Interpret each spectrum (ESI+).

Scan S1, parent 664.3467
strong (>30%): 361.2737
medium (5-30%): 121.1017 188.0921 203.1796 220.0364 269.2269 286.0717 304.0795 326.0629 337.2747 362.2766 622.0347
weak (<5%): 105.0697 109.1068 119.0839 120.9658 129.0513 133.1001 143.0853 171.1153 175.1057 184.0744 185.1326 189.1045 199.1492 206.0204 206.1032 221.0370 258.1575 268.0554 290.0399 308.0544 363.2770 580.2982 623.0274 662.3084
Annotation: Likely formula C31H54NO12P ([M+H]+, ion C31H55NO12P+). tR 396 s.
Candidates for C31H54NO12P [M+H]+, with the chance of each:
- CCCCCC=CCC=CCC=CCC=CCCCC(=O)OC(CO)COP(=O)(O)OCCNCC1(O)OCC(O)C(O)C1O (in silico): 0.15
- CCCCCC=CCC=CCC=CCC=CCCCC(=O)OCC(O)COP(=O)(O)OCCNCC1(O)OCC(O)C(O)C1O (in silico): 0.06
- not listed: 0.79
Assigned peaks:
- 105.0697 = C8H9+
- 121.1017 = C9H13+
- 185.1326 = C14H17+
- 188.0921 = C8H14NO4+
- 203.1796 = C15H23+
- 220.0364 = C7H11NO5P+
- 269.2269 = C20H29+
- 286.0717 = C15H12NO5+
- 304.0795 = C8H19NO9P+
- 326.0629 = C10H17NO9P+
- 337.2747 = C21H37O3+
- 361.2737 = C23H37O3+

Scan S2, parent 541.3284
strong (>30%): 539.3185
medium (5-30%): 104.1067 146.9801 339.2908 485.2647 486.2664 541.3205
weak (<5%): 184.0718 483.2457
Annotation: Mass differences fit C4H8 to 485.2647. By mass alone: 104.1067 C5H14NO+. tR 434 s.

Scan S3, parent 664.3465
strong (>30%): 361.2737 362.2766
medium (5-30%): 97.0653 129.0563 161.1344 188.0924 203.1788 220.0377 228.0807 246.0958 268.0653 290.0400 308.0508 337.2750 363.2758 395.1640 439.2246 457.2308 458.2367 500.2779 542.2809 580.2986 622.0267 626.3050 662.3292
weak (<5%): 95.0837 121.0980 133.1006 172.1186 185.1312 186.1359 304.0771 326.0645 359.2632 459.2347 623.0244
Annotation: Likely formula C31H54NO12P ([M+H]+, ion C31H55NO12P+). tR 398 s.
Candidates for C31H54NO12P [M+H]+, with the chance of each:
- CCCCCC=CCC=CCC=CCC=CCCCC(=O)OC(CO)COP(=O)(O)OCCNCC1(O)OCC(O)C(O)C1O (in silico): 0.15
- CCCCCC=CCC=CCC=CCC=CCCCC(=O)OCC(O)COP(=O)(O)OCCNCC1(O)OCC(O)C(O)C1O (in silico): 0.06
- not listed: 0.79
Assigned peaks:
- 97.0653 = C6H9O+
- 133.1006 = C10H13+
- 188.0924 = C8H14NO4+
- 203.1788 = C15H23+
- 220.0377 = C7H11NO5P+
- 228.0807 = C17H10N+
- 268.0653 = C8H14NO9+
- 326.0645 = C10H17NO9P+
- 337.2750 = C21H37O3+
- 361.2737 = C23H37O3+
- 439.2246 = C23H36O6P+
- 457.2308 = C22H35NO9+•
- 500.2779 = C25H43NO7P+

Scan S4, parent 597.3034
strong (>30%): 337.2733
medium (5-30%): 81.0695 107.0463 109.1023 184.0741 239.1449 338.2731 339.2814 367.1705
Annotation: Tentatively the lipid LPI 18:2 (C27H49O12P, [M+H]+). tR 393 s.
Assigned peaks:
- 81.0695 = C6H9+
- 337.2733 = C21H37O3+

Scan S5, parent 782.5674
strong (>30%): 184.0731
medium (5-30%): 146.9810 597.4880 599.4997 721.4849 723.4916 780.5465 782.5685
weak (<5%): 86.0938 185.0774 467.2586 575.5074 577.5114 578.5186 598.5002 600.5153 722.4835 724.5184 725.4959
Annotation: Ion formula probably C42H82NNaO8P+. tR 445 s.
Assigned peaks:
- 146.9810 = C2H5NaO4P+
- 597.4880 = C39H65O4+
- 599.4997 = C37H68NaO4+
- 723.4916 = C39H73NaO8P+ (C3H9N lost)
- 782.5685 = precursor

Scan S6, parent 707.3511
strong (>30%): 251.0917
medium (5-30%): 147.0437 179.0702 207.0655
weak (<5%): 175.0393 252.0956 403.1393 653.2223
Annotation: Tentative formulas, best first: C37H52N2NaO10+ 0.19. tR 286 s.

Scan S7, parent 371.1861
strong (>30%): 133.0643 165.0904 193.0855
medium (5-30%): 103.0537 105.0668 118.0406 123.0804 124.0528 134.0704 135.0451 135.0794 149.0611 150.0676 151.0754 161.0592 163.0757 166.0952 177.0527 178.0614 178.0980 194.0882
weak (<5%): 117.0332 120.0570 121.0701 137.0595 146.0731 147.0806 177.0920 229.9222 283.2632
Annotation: [M+H-H2O]+ of C22H28O6; best candidate, uncertain: C=CCc1cc(OC)c(OC(C)C(O)c2ccc(OC)c(OC)c2)c(OC)c1. tR 403 s.
Candidates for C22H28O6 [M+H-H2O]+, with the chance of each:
- C=CCc1cc(OC)c(OC(C)C(O)c2ccc(OC)c(OC)c2)c(OC)c1: 0.55
- C=CCc1cc(OC)c(OC(C)C(OC)c2ccc(O)c(OC)c2)c(OC)c1: 0.11
- not listed: 0.34
Assigned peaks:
- 103.0537 = C8H7+
- 117.0332 = C8H5O+
- 118.0406 = C8H6O+•
- 123.0804 = C8H11O+
- 124.0528 = C7H8O2+•
- 133.0643 = C9H9O+
- 137.0595 = C8H9O2+
- 147.0806 = C10H11O+
- 150.0676 = C9H10O2+•
- 151.0754 = C9H11O2+
- 161.0592 = C10H9O2+
- 163.0757 = C10H11O2+
- 165.0904 = C10H13O2+
- 178.0980 = C11H14O2+•
- 193.0855 = C11H13O3+

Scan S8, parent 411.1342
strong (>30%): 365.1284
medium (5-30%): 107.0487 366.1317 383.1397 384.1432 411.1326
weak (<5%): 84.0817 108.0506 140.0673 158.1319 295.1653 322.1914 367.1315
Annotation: Mass differences fit CO to 383.1397, CH2O2 to 365.1284. tR 290 s.

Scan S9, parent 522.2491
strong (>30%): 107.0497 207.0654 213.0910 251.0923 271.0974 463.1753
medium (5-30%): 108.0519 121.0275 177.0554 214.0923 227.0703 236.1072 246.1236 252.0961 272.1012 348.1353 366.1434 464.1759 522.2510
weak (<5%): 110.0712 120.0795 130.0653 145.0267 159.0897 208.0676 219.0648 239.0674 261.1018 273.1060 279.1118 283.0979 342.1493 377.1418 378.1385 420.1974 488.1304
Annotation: Mass differences fit C3H9N to 463.1753. By mass alone: 107.0497 C7H7O+. tR 277 s.

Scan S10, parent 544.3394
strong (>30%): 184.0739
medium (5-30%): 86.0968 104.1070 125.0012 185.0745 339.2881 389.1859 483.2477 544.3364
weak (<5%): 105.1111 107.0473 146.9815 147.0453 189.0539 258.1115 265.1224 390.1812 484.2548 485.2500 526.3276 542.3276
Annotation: Probably LPC 20:4, C28H50NO7P, as [M+H]+. tR 414 s.
Assigned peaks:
- 86.0968 = C5H12N+
- 104.1070 = C5H14NO+
- 184.0739 = C5H15NO4P+
- 339.2881 = C21H39O3+
- 544.3364 = precursor

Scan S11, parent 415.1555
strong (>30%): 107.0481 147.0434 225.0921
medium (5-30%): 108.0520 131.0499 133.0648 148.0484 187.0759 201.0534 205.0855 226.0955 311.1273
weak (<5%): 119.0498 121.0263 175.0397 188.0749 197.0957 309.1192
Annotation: Ion formula probably C26H23O5+. tR 331 s.
Candidates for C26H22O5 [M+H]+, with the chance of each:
- O=C(C=Cc1ccc(O)cc1)C(Cc1ccc(O)cc1)C(=O)C=Cc1ccc(O)cc1 (in silico): 0.15
- not listed: 0.85
Assigned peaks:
- 107.0481 = C7H7O+
- 131.0499 = C9H7O+
- 133.0648 = C9H9O+
- 147.0434 = C9H7O2+
- 175.0397 = C10H7O3+
- 187.0759 = C12H11O2+
- 197.0957 = C14H13O+
- 205.0855 = C12H13O3+
- 311.1273 = C19H19O4+

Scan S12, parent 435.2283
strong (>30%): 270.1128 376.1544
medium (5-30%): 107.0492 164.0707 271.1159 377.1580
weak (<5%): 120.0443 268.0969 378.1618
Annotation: Mass differences fit C3H9N to 376.1544. By mass alone: 107.0492 C7H7O+. tR 278 s.

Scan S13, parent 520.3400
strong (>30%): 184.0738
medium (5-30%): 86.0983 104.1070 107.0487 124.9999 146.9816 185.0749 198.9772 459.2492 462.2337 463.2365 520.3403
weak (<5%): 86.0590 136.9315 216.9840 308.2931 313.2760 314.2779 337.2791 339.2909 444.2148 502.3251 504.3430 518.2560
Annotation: Tentatively the lipid LPC 18:2 (C26H50NO7P, [M+H]+). This scan alone may not settle the call. tR 418 s.
Assigned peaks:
- 104.1070 = C5H14NO+
- 107.0487 = C7H7O+
- 124.9999 = C2H6O4P+
- 184.0738 = C5H15NO4P+
- 520.3403 = precursor

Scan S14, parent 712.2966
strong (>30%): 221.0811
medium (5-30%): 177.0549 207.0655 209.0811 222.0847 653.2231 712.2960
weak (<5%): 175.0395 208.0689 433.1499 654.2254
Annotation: Ion formula probably C37H46NO13+. tR 280 s.
Assigned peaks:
- 177.0549 = C10H9O3+
- 207.0655 = C11H11O4+
- 209.0811 = C11H13O4+
- 221.0811 = C12H13O4+
- 653.2231 = C34H37O13+ (C3H9N lost)
- 712.2960 = precursor

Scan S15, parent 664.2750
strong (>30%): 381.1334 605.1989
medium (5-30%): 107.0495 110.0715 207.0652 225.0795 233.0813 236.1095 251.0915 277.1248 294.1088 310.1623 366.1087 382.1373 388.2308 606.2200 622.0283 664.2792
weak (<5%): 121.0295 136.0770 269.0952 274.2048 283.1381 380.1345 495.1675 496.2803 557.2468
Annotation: By mass alone: 110.0715 C5H8N3+, 107.0495 C7H7O+. tR 308 s.

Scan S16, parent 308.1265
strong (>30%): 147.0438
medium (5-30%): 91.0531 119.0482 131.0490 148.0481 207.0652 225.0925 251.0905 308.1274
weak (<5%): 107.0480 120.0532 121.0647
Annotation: Likely Piperine, O=C(C=CC=Cc1ccc2c(c1)OCO2)N1CCCCC1 (C17H19NO3, [M+Na]+). Likely class: Benzodioxoles. This ion alone may not settle the call. tR 368 s.
Assigned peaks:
- 119.0482 = C8H7O+
- 131.0490 = C9H7O+
- 147.0438 = C9H7O2+
- 308.1274 = precursor

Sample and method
Source given for the study: food metagenome
Instrument: maXis
Method: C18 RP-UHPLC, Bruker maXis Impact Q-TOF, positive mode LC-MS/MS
Material: food and beverage
Extract: ethanol
Title: Global Foodomics dataset 3500
Keywords: food
Repository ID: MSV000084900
